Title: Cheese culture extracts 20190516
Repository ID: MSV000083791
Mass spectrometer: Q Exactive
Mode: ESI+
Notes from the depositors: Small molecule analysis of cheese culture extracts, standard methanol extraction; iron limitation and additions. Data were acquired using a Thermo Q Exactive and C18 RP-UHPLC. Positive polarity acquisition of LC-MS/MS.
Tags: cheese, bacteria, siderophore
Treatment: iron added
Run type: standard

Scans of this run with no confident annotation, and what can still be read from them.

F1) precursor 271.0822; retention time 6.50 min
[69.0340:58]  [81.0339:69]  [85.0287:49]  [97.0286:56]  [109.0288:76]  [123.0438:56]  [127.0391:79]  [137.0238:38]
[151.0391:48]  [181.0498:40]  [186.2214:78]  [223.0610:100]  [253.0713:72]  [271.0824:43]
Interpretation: Tentative composition C12H15O7+.
Peaks:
- 69.0340 C4H5O+
- 81.0339 C5H5O+
- 85.0287 C4H5O2+
- 97.0286 C5H5O2+
- 109.0288 C6H5O2+
- 123.0438 C7H7O2+
- 127.0391 C6H7O3+
- 137.0238 C7H5O3+
- 151.0391 C8H7O3+
- 181.0498 C9H9O4+ (C3H6O3 lost)
- 223.0610 C11H11O5+ (CH4O2 lost)
- 253.0713 C12H13O6+ (H2O lost)
- 271.0824 precursor

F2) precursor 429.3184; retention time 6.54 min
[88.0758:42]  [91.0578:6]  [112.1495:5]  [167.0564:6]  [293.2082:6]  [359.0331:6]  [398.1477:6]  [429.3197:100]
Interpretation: Ion formula C22H46NaO6+; adduct and structure open. Another ion of the same compound would help confirm this.

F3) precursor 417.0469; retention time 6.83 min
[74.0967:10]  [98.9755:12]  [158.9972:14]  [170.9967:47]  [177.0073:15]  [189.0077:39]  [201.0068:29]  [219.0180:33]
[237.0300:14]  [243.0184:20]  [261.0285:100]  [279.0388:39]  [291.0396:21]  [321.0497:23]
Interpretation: By mass alone: 74.0967 C4H12N+. No formula scored well. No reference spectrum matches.

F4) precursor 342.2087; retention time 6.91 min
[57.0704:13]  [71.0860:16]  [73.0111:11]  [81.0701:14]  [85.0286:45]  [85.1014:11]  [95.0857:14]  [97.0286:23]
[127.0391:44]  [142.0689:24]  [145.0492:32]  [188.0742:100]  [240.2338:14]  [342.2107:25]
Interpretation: By mass alone: 127.0391 C6H7O3+, 97.0286 C5H5O2+, 95.0857 C7H11+, 85.1014 C6H13+, 85.0286 C4H5O2+, 81.0701 C6H9+, 71.0860 C5H11+, 57.0704 C4H9+. Formula candidates: C18H32NO3S+ (score 0.32, explains 80%). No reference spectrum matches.

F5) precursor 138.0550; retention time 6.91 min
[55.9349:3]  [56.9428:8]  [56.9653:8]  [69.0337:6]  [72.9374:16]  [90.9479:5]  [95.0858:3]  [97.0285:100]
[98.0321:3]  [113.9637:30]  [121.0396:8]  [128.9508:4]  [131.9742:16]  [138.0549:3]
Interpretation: Tentative composition C7H8NO2+.
Peaks:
- 69.0337 C4H5O+ (C3H3NO lost)
- 97.0285 C5H5O2+ (C2H3N lost)
- 138.0549 precursor

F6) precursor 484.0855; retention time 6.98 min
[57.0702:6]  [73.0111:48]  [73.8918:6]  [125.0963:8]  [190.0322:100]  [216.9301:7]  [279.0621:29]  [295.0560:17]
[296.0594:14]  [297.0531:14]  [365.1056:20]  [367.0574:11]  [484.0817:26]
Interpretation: By mass alone: 125.0963 C8H13O+, 57.0702 C4H9+. No formula scored well. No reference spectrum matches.

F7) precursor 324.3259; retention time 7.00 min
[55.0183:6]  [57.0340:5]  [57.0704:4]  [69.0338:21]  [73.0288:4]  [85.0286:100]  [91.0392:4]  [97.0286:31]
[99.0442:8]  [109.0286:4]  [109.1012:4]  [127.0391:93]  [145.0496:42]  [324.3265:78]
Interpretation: By mass alone: 99.0442 C5H7O2+, 97.0286 C5H5O2+, 85.0286 C4H5O2+, 69.0338 C4H5O+, 57.0340 C3H5O+, 55.0183 C3H3O+. No formula scored well. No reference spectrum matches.

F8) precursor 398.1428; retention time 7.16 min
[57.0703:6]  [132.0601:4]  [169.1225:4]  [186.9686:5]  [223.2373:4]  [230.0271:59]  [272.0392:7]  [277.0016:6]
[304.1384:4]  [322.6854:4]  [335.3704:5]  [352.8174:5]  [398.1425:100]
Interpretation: By mass alone: 169.1225 C10H17O2+, 57.0703 C4H9+. Formula candidates: C16H25NNaO9+ (score 0.15, explains 53%). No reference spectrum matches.

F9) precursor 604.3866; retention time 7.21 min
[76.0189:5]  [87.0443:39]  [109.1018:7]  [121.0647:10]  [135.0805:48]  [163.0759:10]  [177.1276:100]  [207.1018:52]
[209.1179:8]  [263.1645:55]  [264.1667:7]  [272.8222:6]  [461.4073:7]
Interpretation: Ion C34H54NO8+, likely [M+NH4]+ of C34H50O8; structure open. Likely class: Benzene and substituted derivatives.
Peaks:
- 87.0443 C4H7O2+
- 109.1018 C8H13+
- 121.0647 C8H9O+
- 135.0805 C9H11O+
- 163.0759 C10H11O2+
- 177.1276 C12H17O+
- 207.1018 C12H15O3+
- 209.1179 C12H17O3+
- 263.1645 C16H23O3+
Chance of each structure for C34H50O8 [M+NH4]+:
- 30% Cc1cc(CCC(=O)OCCOCCOCCOC(=O)CCc2cc(C)c(O)c(C(C)(C)C)c2)cc(C(C)(C)C)c1O
- 6% Cc1cc(O)c(C(C)(C)C)cc1CCC(=O)OCCOCCOCCOC(=O)CCc1cc(C(C)(C)C)c(O)cc1C
- 4% CCC(C)c1cc(CCC(=O)OCCOCCOCCOC(=O)CCc2cc(C)c(O)c(C(C)CC)c2)cc(C)c1O
- 3% Cc1cc(CCC(=O)OCCOCCOCCOC(=O)CCc2cc(C)cc(C(C)(C)C)c2O)c(O)c(C(C)(C)C)c1
- 57% none of these

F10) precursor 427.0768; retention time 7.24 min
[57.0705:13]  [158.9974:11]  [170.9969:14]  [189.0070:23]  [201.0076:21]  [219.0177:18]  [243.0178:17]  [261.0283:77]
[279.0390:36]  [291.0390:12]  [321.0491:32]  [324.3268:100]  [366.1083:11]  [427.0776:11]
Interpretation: By mass alone: 57.0705 C4H9+. No formula scored well. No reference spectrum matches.

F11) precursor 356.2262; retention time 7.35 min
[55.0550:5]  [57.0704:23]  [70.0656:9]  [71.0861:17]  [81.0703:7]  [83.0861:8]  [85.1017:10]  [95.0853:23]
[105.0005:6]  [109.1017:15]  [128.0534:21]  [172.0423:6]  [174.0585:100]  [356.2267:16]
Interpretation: Tentative composition C19H34NO3S+. Likely class: Carboxylic acids and derivatives.
Peaks:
- 55.0550 C4H7+
- 57.0704 C4H9+
- 70.0656 C4H8N+
- 71.0861 C5H11+
- 81.0703 C6H9+
- 83.0861 C6H11+
- 85.1017 C6H13+
- 95.0853 C7H11+
- 105.0005 C3H5O2S+
- 109.1017 C8H13+
- 128.0534 C6H10NS+
- 172.0423 C7H10NO2S+
- 174.0585 C7H12NO2S+
- 356.2267 precursor
Chance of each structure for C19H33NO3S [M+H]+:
- 11% CCCCCCCCCCCC(=O)N1C(C(=O)O)CSC1C1CC1 (in silico)
- 89% none of these

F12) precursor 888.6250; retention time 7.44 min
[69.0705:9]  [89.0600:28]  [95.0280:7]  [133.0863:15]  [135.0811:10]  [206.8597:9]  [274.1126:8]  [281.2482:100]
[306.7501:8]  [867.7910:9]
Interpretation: By mass alone: 135.0811 C9H11O+, 133.0863 C6H13O3+, 89.0600 C4H9O2+, 69.0705 C5H9+. Commonly read as 133.0863 (polyethylene glycol unit), 89.0600 (polyethylene glycol unit), though other structures fit. No formula scored well. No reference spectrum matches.

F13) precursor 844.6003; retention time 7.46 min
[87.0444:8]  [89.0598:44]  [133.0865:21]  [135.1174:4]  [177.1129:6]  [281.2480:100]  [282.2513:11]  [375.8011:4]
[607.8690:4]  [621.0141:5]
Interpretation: Tentative composition C42H86NO15+.
Peaks:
- 87.0444 C4H7O2+
- 89.0598 C4H9O2+
- 133.0865 C6H13O3+
- 135.1174 C10H15+
- 177.1129 C8H17O4+
- 281.2480 C18H33O2+
Chance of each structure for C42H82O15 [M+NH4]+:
- 13% CCCCCCC=CCCCCCCCC(=O)OCCOCCOCCOCCOCCOCCOCCOCCOCCOCCOCCOCCOCCO (in silico)
- 87% none of these

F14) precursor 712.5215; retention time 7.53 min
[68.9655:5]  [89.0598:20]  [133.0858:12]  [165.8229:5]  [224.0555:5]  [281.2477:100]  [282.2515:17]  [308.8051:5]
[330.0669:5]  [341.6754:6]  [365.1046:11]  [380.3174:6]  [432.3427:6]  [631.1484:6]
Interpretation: Ion C36H74NO12+, likely [M+NH4]+ of C36H70O12; structure open.
Peaks:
- 89.0598 C4H9O2+
- 133.0858 C6H13O3+
- 224.0555 C10H10NO5+
- 281.2477 C18H33O2+
- 380.3174 C23H42NO3+
Chance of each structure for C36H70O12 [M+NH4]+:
- 19% CCCCCCC=CCCCCCCCC(=O)OCCOCCOCCOCCOCCOCCOCCOCCOCCOCCO (in silico)
- 81% none of these

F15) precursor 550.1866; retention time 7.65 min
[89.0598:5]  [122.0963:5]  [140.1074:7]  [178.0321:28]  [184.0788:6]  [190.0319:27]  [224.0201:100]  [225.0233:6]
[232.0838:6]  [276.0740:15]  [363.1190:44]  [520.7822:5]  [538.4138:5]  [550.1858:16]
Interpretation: By mass alone: 140.1074 C8H14NO+, 122.0963 C8H12N+, 89.0598 C4H9O2+. No formula scored well. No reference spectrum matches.

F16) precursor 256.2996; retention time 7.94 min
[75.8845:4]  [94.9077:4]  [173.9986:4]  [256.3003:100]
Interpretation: Tentative composition C17H38N+.

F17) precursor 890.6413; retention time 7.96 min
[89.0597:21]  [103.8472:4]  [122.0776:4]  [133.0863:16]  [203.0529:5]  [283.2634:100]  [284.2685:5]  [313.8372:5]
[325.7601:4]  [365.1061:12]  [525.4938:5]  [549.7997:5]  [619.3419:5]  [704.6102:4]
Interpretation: Likely CCCCCCCCCCCCCCCC(=O)OCCOCCOCCOCCOCCOCCOCCOCCOCCOCCOCCOCCOCCOCCO or a close isomer (C44H88O16, [M+NH4]+).
Peaks:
- 89.0597 C4H9O2+
- 133.0863 C6H13O3+
- 283.2634 C18H35O2+
Chance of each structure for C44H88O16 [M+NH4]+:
- 71% CCCCCCCCCCCCCCCC(=O)OCCOCCOCCOCCOCCOCCOCCOCCOCCOCCOCCOCCOCCOCCO
- 29% none of these

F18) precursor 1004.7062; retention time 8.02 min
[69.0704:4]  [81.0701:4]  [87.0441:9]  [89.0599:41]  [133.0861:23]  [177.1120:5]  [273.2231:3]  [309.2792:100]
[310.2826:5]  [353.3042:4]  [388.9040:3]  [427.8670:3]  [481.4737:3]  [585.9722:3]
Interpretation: By mass alone: 133.0861 C6H13O3+, 89.0599 C4H9O2+, 87.0441 C4H7O2+. Commonly read as 133.0861 (polyethylene glycol unit), 89.0599 (polyethylene glycol unit), though other structures fit. No formula scored well. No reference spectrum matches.

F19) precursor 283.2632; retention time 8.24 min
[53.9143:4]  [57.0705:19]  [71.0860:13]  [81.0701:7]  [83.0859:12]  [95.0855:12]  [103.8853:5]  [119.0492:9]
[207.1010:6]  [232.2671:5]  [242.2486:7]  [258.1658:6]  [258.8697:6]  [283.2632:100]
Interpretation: Ion C18H35O2+, likely [M+H]+ of C18H34O2; structure open.
Peaks:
- 57.0705 C4H9+
- 71.0860 C5H11+
- 81.0701 C6H9+
- 83.0859 C6H11+
- 95.0855 C7H11+
- 283.2632 precursor

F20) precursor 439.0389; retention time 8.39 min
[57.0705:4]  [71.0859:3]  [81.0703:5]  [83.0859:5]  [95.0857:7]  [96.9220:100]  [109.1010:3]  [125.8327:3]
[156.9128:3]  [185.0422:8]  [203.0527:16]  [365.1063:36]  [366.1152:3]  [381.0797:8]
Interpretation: By mass alone: 95.0857 C7H11+, 83.0859 C6H11+, 81.0703 C6H9+. No formula scored well. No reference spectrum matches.

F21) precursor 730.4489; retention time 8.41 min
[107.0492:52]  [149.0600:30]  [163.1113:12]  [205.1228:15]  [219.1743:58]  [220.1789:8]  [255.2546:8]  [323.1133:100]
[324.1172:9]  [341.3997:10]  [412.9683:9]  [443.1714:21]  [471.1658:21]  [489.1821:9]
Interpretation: Ion C41H64NO10+, likely [M+NH4]+ of C41H60O10; structure open.
Peaks:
- 107.0492 C7H7O+
- 149.0600 C9H9O2+
- 163.1113 C11H15O+
- 205.1228 C13H17O2+
- 219.1743 C15H23O+
- 323.1133 C16H19O7+
- 443.1714 C24H27O8+
Chance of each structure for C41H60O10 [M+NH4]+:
- 43% CC(C)(C)c1cc(CCC(=O)OCC(COC=O)(COC=O)COC(=O)CCc2cc(C(C)(C)C)c(O)c(C(C)(C)C)c2)cc(C(C)(C)C)c1O
- 5% CC(C)(C)c1cc(CCC(=O)OCC(C)(C)C2OCC3(COC(C(C)(C)COC(=O)CCc4ccc(O)cc4)OC3)CO2)cc(C(C)(C)C)c1O (in silico)
- 52% none of these

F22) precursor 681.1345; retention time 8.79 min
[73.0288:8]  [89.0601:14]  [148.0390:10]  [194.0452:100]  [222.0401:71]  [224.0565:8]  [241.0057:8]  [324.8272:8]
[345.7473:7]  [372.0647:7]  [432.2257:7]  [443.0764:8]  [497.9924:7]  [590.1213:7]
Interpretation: By mass alone: 89.0601 C4H9O2+, 73.0288 C3H5O2+. No formula scored well. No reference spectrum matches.

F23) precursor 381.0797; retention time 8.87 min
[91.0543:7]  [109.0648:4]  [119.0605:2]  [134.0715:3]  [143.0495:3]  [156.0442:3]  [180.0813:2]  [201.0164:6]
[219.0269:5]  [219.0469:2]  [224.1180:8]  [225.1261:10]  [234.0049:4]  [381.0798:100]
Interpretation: Mass differences fit C6H10O5 to 219.0269, C6H12O6 to 201.0164. By mass alone: 134.0715 C7H8N3+, 119.0605 C7H7N2+, 109.0648 C7H9O+, 91.0543 C7H7+. Commonly read as 91.0543 (benzyl or tropylium), though other structures fit. No formula scored well. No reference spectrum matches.

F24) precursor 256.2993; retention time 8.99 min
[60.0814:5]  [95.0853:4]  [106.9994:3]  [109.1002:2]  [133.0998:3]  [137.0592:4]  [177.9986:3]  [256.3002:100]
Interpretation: Tentative composition C17H38N+.

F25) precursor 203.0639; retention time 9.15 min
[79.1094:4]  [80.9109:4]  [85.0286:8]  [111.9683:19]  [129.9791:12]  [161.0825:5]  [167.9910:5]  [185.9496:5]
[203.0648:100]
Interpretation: No formula scored well. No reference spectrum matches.

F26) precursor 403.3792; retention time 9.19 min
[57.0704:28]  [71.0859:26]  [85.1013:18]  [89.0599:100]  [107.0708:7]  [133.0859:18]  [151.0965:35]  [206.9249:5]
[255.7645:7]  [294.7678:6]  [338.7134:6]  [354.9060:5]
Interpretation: Likely 2-[2-(2-octadecoxyethoxy)ethoxy]ethanol, CCCCCCCCCCCCCCCCCCOCCOCCOCCO or a close isomer (C24H50O4, [M+H]+). Likely class: Organooxygen compounds.
Peaks:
- 57.0704 C4H9+
- 71.0859 C5H11+
- 85.1013 C6H13+
- 107.0708 C4H11O3+
- 151.0965 C6H15O4+
Chance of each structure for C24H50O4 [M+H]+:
- 71% 2-[2-(2-octadecoxyethoxy)ethoxy]ethanol, CCCCCCCCCCCCCCCCCCOCCOCCOCCO
- 29% none of these

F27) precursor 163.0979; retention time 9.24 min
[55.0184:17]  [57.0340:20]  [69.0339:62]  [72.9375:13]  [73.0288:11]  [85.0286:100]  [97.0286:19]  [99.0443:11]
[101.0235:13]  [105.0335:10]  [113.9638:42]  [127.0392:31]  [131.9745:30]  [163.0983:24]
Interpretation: Ion formula C8H11N4+; adduct and structure open. A better scan would help confirm this. Some main peaks are unassigned, so the spectrum may be mixed.

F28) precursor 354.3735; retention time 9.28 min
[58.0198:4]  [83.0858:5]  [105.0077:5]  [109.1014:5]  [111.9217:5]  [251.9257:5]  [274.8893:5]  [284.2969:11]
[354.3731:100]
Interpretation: Tentative composition C23H48NO+. A better scan would help confirm this.

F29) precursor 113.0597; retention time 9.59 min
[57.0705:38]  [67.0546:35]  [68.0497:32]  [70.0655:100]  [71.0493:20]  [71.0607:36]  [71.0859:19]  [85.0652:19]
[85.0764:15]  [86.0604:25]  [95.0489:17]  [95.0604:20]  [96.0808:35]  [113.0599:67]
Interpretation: Mass differences fit H2O to 95.0489, CO to 85.0652, C2H2O to 71.0493, CH2O2 to 67.0546. By mass alone: 85.0652 C5H9O+, 71.0607 C3H7N2+, 71.0493 C4H7O+, 68.0497 C4H6N+, 67.0546 C5H7+, 57.0705 C4H9+. No formula scored well. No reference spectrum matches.
